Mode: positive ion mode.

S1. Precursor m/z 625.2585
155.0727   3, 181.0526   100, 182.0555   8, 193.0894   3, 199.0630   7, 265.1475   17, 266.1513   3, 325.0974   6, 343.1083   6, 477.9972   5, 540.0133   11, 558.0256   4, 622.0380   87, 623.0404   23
Tentative composition C36H37N2O8+. This scan alone may not settle the call. Some main peaks are unassigned, so the spectrum may be mixed. Retention time: 227 s.

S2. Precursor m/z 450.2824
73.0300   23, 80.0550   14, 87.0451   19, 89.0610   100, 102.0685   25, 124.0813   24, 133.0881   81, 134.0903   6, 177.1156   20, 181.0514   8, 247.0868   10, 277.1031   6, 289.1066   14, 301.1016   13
Low-mass fragments fit 89.0610 C4H9O2+, 87.0451 C4H7O2+. Commonly read as 89.0610 (polyethylene glycol unit), though other structures fit. Retention time: 229 s.

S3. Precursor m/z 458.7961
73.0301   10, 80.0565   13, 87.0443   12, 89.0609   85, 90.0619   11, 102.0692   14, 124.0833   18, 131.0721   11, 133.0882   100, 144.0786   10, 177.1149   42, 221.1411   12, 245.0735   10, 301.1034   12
Low-mass fragments fit 89.0609 C4H9O2+, 87.0443 C4H7O2+. Commonly read as 89.0609 (polyethylene glycol unit), though other structures fit. Retention time: 229 s.

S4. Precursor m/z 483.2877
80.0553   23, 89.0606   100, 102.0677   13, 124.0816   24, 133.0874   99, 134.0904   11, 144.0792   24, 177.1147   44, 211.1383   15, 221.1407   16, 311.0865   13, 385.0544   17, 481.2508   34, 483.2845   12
Low-mass fragments fit 89.0606 C4H9O2+. Commonly read as 89.0606 (polyethylene glycol unit), though other structures fit. Retention time: 233 s.

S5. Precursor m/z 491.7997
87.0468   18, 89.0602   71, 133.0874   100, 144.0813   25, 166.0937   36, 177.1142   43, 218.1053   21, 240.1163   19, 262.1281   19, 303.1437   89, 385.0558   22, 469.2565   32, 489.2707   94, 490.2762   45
Low-mass fragments fit 144.0813 C10H10N+, 89.0602 C4H9O2+. Commonly read as 89.0602 (polyethylene glycol unit), though other structures fit. Retention time: 233 s.

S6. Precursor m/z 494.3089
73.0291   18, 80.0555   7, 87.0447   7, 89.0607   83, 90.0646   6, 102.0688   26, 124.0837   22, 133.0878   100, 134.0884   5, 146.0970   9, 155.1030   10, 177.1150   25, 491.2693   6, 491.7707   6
Low-mass fragments fit 146.0970 C10H12N+, 89.0607 C4H9O2+, 87.0447 C4H7O2+, 73.0291 C3H5O2+. Commonly read as 89.0607 (polyethylene glycol unit), though other structures fit. Retention time: 234 s.

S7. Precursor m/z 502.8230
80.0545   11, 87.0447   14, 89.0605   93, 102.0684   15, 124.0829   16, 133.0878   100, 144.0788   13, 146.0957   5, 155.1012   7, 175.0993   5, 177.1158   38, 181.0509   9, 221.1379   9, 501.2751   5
Low-mass fragments fit 89.0605 C4H9O2+, 87.0447 C4H7O2+. Commonly read as 89.0605 (polyethylene glycol unit), though other structures fit. Retention time: 235 s.

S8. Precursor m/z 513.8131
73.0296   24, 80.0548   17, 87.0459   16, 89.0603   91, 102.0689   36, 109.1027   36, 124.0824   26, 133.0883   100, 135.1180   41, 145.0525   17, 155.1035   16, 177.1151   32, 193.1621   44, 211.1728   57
Low-mass fragments fit 135.1180 C10H15+, 109.1027 C8H13+, 89.0603 C4H9O2+, 73.0296 C3H5O2+. Commonly read as 89.0603 (polyethylene glycol unit), though other structures fit. Retention time: 236 s.

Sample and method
Source: Homo sapiens
Acquired on: maXis
Preparation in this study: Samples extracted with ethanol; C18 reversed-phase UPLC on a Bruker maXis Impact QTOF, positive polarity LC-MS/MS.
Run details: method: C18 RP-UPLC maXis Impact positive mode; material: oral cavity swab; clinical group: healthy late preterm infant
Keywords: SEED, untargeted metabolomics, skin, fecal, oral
